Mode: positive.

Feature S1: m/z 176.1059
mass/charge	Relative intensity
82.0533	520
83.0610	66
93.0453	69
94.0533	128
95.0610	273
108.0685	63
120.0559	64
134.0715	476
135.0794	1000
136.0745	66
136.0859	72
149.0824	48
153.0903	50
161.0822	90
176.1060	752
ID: By mass alone: 134.0715 C7H8N3+, 120.0559 C6H6N3+. Eluted at 3.3 min.

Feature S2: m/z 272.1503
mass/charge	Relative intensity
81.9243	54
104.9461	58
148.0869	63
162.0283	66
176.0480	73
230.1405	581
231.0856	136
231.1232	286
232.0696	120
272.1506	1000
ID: Best ion formula, uncertain: C14H18N5O+. This ion alone may not settle the call. Eluted at 5.8 min.

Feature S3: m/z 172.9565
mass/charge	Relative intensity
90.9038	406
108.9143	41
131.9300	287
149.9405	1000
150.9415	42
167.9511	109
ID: Reads as inorganic or metal-containing ion. Eluted at 6.0 min.

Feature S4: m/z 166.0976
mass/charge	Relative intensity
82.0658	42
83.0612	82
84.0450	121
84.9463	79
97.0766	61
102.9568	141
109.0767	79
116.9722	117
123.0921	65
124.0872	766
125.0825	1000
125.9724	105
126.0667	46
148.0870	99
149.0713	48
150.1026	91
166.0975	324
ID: Ion formula C8H12N3O+; adduct and structure open. This scan alone may not settle the call. Eluted at 4.4 min.

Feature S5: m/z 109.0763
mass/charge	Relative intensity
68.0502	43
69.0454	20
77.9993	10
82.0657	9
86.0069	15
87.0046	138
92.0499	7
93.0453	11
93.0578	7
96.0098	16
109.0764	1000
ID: Ion formula C6H9N2+; adduct and structure open. Eluted at 5.8 min.

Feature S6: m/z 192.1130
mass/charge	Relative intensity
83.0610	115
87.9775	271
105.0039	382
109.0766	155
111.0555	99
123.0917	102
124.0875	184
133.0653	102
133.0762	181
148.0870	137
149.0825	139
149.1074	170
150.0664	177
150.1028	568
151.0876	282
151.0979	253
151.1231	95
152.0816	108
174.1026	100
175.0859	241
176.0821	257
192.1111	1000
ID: Neutral losses: NH3 to 175.0859, C2H2O to 150.1028, C3H6 to 150.0664, HNCO to 149.1074. By mass alone: 151.0876 C8H11N2O+, 150.1028 C8H12N3+, 150.0664 C7H8N3O+, 149.0825 C7H9N4+, 148.0870 C8H10N3+, 133.0762 C8H9N2+, 124.0875 C6H10N3+, 123.0917 C7H11N2+, 111.0555 C5H7N2O+, 109.0766 C6H9N2+, 83.0610 C4H7N2+. Eluted at 5.8 min.

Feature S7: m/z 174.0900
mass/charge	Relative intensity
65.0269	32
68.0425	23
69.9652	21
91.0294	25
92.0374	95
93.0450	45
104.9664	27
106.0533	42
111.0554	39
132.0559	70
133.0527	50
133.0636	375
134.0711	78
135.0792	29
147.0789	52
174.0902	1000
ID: Neutral losses: HCN to 147.0789. By mass alone: 132.0559 C7H6N3+. Eluted at 5.5 min.

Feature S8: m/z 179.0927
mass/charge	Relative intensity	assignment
56.9430	43
68.0503	60	C4H6N+
72.9379	79
95.0609	300	C5H7N2+ loss of C3H4N2O
97.0766	75	C5H9N2+ loss of C3H2N2O
110.0716	73	C5H8N3+ loss of C3H3NO
113.9641	284
122.0717	49	C6H8N3+ loss of C2H3NO
126.0662	56	C5H8N3O+ loss of C3H3N
128.9509	73
131.9743	223
136.0871	109	C7H10N3+ loss of HNCO
137.0823	1000	C6H9N4+ loss of C2H2O
138.1028	63
146.9615	49
155.9745	61
156.9696	63
162.1027	71
179.0924	148	C8H11N4O+ precursor
ID: Best ion formula, uncertain: C8H11N4O+. Eluted at 4.0 min.

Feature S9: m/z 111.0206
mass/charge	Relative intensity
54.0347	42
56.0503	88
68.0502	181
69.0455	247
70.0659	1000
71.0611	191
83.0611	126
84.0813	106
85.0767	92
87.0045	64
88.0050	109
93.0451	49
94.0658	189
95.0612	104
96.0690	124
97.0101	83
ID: Unassigned. Eluted at 3.4 min.

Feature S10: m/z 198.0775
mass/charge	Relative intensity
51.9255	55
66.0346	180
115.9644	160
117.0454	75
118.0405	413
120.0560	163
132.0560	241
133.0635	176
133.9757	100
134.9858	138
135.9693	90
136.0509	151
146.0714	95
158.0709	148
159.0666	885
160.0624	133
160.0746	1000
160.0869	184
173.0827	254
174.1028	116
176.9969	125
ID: Candidate ion formulas, none certain: C10H8N5+, score 0.93. Under C10H8N5+: fragment formulas: 160.0624 C7H6N5+, 159.0666 C8H7N4+, 132.0560 C7H6N3+, 120.0560 C6H6N3+, 118.0405 C6H4N3+, 117.0454 C7H5N2+, 66.0346 C4H4N+. Eluted at 3.9 min.

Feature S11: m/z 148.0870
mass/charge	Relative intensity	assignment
54.0345	24	C3H4N+ loss of C5H6N2
64.9279	19
66.0347	113	C4H4N+ loss of C4H6N2
67.0298	465	C3H3N2+ loss of C5H7N
68.0499	23	C4H6N+ loss of C4H4N2
79.0296	41	C4H3N2+ loss of C4H7N
80.0500	44	C5H6N+ loss of C3H4N2
81.0453	70	C4H5N2+ loss of C4H5N
105.0452	57	C6H5N2+ loss of C2H5N
106.0404	64	C5H4N3+ loss of C3H6
107.0608	463	C6H7N2+ loss of C2H3N
108.0566	109	C5H6N3+ loss of C3H4
108.0690	141	C6H8N2+•
109.0767	30	C6H9N2+ loss of C2HN
120.0558	34	C6H6N3+ loss of C2H4
121.0764	87	C7H9N2+ loss of HCN
122.0717	225	C6H8N3+ loss of C2H2
123.9644	31
125.0716	26
132.0560	26	C7H6N3+ loss of CH4
140.0822	71
148.0870	1000	C8H10N3+ precursor
ID: Best ion formula, uncertain: C8H10N3+. Eluted at 3.7 min.

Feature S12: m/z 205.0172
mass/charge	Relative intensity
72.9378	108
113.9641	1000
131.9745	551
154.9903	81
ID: Reads as inorganic or metal-containing ion. Eluted at 5.9 min.

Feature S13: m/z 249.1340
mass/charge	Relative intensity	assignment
83.0609	43	C4H7N2+
87.9776	59
90.9773	127
102.8639	45
124.0872	1000	C6H10N3+
125.0714	170	C6H9N2O+
125.0907	71
138.0661	42	C6H8N3O+
148.0094	44
148.0871	118	C8H10N3+
150.0658	50
166.0975	130	C8H12N3O+ loss of C4H5NO
190.0979	198	C10H12N3O+ loss of C2H5NO
192.9148	42
207.1244	174	C10H15N4O+ loss of C2H2O
249.1338	101	C12H17N4O2+ precursor
ID: Best ion formula, uncertain: C12H17N4O2+. Eluted at 5.8 min.

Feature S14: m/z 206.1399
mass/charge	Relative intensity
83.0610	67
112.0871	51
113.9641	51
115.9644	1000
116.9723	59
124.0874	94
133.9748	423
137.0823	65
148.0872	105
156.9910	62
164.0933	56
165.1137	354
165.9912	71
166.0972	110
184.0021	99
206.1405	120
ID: Best ion formula, uncertain: C10H16N5+. This ion alone may not settle the call. Some main peaks are unassigned, so the spectrum may be mixed. Eluted at 4.2 min.

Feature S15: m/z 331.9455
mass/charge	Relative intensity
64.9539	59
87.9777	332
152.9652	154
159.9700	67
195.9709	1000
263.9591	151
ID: Reads as inorganic or metal-containing ion. Eluted at 5.6 min.

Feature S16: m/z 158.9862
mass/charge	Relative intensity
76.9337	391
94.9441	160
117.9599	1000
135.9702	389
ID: Reads as inorganic or metal-containing ion. Eluted at 5.9 min.

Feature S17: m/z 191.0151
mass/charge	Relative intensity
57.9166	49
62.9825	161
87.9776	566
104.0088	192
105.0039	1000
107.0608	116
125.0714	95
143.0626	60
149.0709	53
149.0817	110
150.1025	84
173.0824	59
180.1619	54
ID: Not annotated. Eluted at 5.7 min.

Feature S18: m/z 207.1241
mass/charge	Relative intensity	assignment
83.0611	125	C4H7N2+
84.0449	47	C4H6NO+
115.9644	1000
116.9724	85
124.0875	229	C6H10N3+ loss of C4H5NO
125.0713	46	C6H9N2O+ loss of C4H6N2
133.9751	420
137.0827	47	C6H9N4+ loss of C4H6O
148.0871	253	C8H10N3+ loss of C2H5NO
165.0776	55	C7H9N4O+ loss of C3H6
165.1137	800	C8H13N4+ loss of C2H2O
165.9912	51
166.0975	305	C8H12N3O+ loss of C2H3N
184.0020	129
207.1244	248	C10H15N4O+ precursor
ID: Ion formula C10H15N4O+; adduct and structure open. Eluted at 4.6 min.

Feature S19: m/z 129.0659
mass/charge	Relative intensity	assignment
57.0707	40	C4H9+ loss of CN2O2
59.0611	96	C2H7N2+ loss of C3H2O2
60.0452	52	C2H6NO+ loss of C3H3NO
69.9930	76	C2NO2+ loss of C3H9N
70.0407	77
70.0659	116	C4H8N+ loss of CHNO2
78.1125	45
85.0402	65	C3H5N2O+ loss of C2H4O
87.0194	278	C2H3N2O2+ loss of C3H6
87.0558	1000	C3H7N2O+ loss of C2H2O
87.0923	91
87.9776	96
88.0765	64
111.0922	409
ID: Likely formula C5H8N2O2 ([M+H]+, ion C5H9N2O2+). Eluted at 5.8 min.

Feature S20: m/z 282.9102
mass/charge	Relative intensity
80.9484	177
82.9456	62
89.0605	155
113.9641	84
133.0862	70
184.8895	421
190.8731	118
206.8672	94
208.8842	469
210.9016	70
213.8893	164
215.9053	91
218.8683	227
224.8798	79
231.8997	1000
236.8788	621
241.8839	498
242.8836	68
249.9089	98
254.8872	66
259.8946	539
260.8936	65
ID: Reads as inorganic or metal-containing ion. Eluted at 5.9 min.

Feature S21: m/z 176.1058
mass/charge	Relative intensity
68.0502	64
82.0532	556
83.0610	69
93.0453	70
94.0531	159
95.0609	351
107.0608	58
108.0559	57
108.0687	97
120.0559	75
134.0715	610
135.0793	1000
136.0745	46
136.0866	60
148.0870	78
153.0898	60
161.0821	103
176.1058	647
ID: By mass alone: 148.0870 C8H10N3+, 134.0715 C7H8N3+, 120.0559 C6H6N3+, 108.0559 C5H6N3+, 107.0608 C6H7N2+, 68.0502 C4H6N+. Eluted at 5.0 min.

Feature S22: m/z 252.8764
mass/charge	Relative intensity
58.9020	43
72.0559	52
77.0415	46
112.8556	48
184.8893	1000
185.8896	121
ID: Reads as inorganic or metal-containing ion. Eluted at 5.9 min.

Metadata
Instrument: Q Exactive
Run type: blank
Method: C18 RP UHPLC, Q Exactive, positive mode
Title: Lab Serum Samples 11122019
Repository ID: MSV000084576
